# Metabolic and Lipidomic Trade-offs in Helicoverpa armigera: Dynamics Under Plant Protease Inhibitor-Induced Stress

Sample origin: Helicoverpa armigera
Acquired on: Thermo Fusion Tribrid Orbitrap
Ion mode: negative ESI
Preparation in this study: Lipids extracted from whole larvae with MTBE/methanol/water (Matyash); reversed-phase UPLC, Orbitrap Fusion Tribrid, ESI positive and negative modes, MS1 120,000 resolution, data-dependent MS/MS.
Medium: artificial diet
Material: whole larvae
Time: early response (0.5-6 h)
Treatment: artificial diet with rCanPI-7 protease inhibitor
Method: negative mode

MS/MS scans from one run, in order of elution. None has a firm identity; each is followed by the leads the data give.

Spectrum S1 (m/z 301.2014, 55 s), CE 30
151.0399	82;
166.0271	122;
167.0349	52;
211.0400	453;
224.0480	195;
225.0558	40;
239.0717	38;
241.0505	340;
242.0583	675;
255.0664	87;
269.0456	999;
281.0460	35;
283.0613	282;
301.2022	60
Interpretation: Ion formula probably C16H29O5-. This scan alone may not settle the call. The spectrum may be mixed.

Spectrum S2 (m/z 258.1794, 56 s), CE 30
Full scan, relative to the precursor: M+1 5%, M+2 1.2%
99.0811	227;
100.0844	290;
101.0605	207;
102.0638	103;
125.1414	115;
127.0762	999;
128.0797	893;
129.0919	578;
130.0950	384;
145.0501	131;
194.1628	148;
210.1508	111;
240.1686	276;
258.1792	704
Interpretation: Composition C14H25O4-; not identified further. What was isolated is the M+1 isotope of that ion.

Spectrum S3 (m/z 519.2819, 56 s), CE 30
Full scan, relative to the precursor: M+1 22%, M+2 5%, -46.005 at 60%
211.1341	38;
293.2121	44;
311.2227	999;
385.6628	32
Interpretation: Ion formula probably C25H43O11-. (p = 0.74).
Peak assignments: 293.2121: C18H29O3- | 311.2227: C18H31O4-

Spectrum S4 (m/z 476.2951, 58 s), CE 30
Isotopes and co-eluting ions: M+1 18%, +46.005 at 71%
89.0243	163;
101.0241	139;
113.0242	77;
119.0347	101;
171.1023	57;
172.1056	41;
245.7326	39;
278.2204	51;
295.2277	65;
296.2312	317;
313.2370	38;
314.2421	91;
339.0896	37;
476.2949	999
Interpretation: Composition C24H43O9-; not identified further. What was isolated is the M+1 isotope of that ion.

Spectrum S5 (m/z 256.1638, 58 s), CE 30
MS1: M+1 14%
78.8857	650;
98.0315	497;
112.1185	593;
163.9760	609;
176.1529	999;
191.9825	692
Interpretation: Composition C14H23O4-; not identified further. What was isolated is the M+1 isotope of that ion.

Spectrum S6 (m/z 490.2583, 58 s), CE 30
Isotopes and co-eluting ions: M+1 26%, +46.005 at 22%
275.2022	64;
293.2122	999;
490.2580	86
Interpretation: Tentatively the lipid LPE 18:3;O (C23H42NO8P, [M-H]-). (p = 0.77).
Peak assignments: 275.2022: C18H27O2- | 293.2122: C18H29O3- | 490.2580: C23H41NO8P- precursor

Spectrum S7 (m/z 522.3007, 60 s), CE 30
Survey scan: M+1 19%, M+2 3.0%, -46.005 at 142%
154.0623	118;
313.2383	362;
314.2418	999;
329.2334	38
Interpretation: Composition C25H45O11-; not identified further. What was isolated is the M+1 isotope of that ion.

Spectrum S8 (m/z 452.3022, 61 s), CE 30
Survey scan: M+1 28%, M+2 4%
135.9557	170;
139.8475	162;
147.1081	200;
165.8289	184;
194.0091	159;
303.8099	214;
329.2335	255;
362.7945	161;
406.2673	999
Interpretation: Ion formula probably C25H42NO6-. Some main peaks are unassigned, so the spectrum may be mixed.

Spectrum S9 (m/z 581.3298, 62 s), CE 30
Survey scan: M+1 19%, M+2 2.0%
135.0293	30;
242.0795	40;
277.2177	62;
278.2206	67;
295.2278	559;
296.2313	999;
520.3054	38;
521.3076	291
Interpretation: Composition C27H51NO10P-; not identified further. What was isolated is the M+1 isotope of that ion.

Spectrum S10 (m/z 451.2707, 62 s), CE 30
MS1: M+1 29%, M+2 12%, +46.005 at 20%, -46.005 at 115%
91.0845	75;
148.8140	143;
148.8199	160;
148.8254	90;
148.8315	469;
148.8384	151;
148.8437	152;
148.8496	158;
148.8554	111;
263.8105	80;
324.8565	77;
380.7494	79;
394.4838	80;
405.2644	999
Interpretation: Ion formula probably C25H39O7-. Some main peaks are unassigned, so the spectrum may be mixed.

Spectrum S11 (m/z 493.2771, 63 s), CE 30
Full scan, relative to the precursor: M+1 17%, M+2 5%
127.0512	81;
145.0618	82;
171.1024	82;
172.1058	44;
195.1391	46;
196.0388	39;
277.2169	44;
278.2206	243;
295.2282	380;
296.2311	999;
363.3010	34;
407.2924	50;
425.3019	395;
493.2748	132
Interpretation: Composition C23H43NO8P-; not identified further. What was isolated is the M+1 isotope of that ion.

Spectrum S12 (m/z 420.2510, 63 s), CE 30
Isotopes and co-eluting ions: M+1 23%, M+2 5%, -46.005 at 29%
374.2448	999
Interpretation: Ion formula probably C22H34N3O5-. (p = 0.69).
Peak assignments: 374.2448: C21H32N3O3- loss of CH2O2

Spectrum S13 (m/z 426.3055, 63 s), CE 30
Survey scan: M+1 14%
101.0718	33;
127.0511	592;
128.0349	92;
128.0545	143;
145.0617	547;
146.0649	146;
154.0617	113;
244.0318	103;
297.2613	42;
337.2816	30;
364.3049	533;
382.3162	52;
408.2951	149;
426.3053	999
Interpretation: Likely formula C23H42N2O5 ([M-H]-, ion C23H41N2O5-). Class: Carboxylic acids and derivatives. What was isolated is the M+1 isotope of that ion. (p = 0.93)

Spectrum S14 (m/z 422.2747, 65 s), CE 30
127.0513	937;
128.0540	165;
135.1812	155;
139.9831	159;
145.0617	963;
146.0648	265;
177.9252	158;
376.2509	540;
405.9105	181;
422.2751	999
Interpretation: Likely formula C23H38N2O5 ([M-H]-, ion C23H37N2O5-). What was isolated is the M+1 isotope of that ion. (p = 0.91)

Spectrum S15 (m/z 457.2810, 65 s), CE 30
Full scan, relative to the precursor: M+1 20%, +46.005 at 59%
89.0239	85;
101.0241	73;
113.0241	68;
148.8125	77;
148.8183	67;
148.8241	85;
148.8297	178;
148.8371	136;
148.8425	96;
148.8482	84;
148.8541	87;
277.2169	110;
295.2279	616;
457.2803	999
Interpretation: Ion formula probably C24H41O8-. This scan alone may not settle the call. (p = 0.78).
Chance of each structure for C24H42O8 [M-H]-: O=C(O)CCCCCCCC=CCC=CCCCCCOC1OC(CO)C(O)C(O)C1O (18%) | none of these (82%)
Peak assignments: 89.0239: C3H5O3- | 101.0241: C4H5O3- | 113.0241: C5H5O3- | 277.2169: C18H29O2- | 295.2279: C18H31O3- | 457.2803: C24H41O8- precursor

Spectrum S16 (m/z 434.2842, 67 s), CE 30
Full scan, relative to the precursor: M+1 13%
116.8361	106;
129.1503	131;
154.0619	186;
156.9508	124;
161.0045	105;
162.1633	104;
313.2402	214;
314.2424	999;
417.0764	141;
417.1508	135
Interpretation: Composition C22H41O8-; not identified further. What was isolated is the M+1 isotope of that ion.

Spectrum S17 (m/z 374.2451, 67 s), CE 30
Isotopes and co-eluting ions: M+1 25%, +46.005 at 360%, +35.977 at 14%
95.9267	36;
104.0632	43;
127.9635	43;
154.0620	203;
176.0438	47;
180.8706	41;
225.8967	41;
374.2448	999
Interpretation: Ion formula probably C21H32N3O3-. This ion alone may not settle the call. (p = 0.80).
Peak assignments: 104.0632: C8H8-• | 154.0620: C6H8N3O2- | 374.2448: C21H32N3O3- precursor

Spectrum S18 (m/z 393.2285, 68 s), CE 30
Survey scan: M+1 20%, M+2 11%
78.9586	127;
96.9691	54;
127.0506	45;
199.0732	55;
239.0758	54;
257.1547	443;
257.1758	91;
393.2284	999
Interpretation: Likely formula C22H34O6 ([M-H]-, ion C22H33O6-). This scan alone may not settle the call. (p = 0.91).
Chance of each structure for C22H34O6 [M-H]-: CC(C)(C)c1cc(C=CC(=O)OCC(CO)(CO)CO)cc(C(C)(C)C)c1O (in silico) (20%) | none of these (80%)
Peak assignments: 257.1547: C17H21O2- | 257.1758: C14H25O4- | 393.2284: C22H33O6- precursor

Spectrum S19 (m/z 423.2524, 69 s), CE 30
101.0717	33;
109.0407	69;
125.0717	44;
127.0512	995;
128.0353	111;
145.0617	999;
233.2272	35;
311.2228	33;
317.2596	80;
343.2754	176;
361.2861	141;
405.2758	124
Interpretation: Tentative formulas, best first: C22H35N2O6- (88% of fragment height). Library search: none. The spectrum may be mixed.

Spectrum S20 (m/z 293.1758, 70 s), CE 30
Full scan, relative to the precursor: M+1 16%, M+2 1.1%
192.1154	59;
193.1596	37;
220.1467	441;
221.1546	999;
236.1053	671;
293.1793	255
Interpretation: Tentative formulas, best first: C17H25O4- (84% of fragment height). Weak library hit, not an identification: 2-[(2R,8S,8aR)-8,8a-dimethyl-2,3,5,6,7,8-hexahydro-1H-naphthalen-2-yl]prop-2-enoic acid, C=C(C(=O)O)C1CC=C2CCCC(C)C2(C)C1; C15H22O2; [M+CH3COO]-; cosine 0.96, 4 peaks.

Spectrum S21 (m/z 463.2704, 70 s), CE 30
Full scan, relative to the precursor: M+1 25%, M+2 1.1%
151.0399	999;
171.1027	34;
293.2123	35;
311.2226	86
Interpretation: Likely formula C26H40O7 ([M-H]-, ion C26H39O7-). (p = 0.85).
Peak assignments: 151.0399: C8H7O3- | 311.2226: C18H31O4-

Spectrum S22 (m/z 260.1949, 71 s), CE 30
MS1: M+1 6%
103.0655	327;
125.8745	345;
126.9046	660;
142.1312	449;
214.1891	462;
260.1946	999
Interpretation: Composition C14H27O4-; not identified further. What was isolated is the M+1 isotope of that ion.

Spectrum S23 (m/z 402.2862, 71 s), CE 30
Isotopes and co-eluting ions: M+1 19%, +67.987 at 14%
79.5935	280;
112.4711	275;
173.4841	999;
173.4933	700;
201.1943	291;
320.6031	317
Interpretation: Ion formula probably C21H40NO6-. This scan alone may not settle the call. Some main peaks are unassigned, so the spectrum may be mixed.

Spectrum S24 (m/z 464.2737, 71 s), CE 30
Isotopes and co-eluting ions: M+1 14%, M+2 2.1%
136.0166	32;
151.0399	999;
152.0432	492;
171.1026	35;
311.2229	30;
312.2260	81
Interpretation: Likely formula C26H40O7 ([M-H]-, ion C26H39O7-). What was isolated is the M+1 isotope of that ion. (p = 0.80)

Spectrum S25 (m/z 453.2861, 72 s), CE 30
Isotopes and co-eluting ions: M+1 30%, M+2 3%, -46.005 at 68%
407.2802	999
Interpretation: Composition C25H41O7-; not identified further. (p = 0.99).
Peak assignments: 407.2802: C24H39O5- loss of CH2O2

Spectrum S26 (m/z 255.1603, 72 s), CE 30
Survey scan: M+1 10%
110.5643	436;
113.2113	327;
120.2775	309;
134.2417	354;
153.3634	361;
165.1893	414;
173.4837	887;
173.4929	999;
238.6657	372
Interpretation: Composition C14H23O4-; not identified further. This scan alone may not settle the call. Some main peaks are unassigned, so the spectrum may be mixed.

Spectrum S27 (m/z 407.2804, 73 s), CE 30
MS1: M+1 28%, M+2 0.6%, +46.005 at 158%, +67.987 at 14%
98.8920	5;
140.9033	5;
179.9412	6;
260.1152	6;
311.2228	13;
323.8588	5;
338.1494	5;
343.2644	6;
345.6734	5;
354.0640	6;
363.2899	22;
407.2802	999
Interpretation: [M-H]- of C24H40O5; best candidate, uncertain: cholic acid, CC(CCC(=O)O)C1CCC2C3C(O)CC4CC(O)CCC4(C)C3CC(O)C12C.

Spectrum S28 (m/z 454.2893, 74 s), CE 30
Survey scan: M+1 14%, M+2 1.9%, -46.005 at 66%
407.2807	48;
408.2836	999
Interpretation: Composition C25H41O7-; not identified further. What was isolated is the M+1 isotope of that ion.

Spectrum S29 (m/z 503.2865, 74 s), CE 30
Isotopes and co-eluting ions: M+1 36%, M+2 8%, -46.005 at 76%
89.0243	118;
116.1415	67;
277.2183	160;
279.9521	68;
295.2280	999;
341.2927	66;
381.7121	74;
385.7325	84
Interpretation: Ion formula probably C25H43O10-. (p = 0.74).
Peak assignments: 89.0243: C3H5O3- | 277.2183: C18H29O2- | 295.2280: C18H31O3-
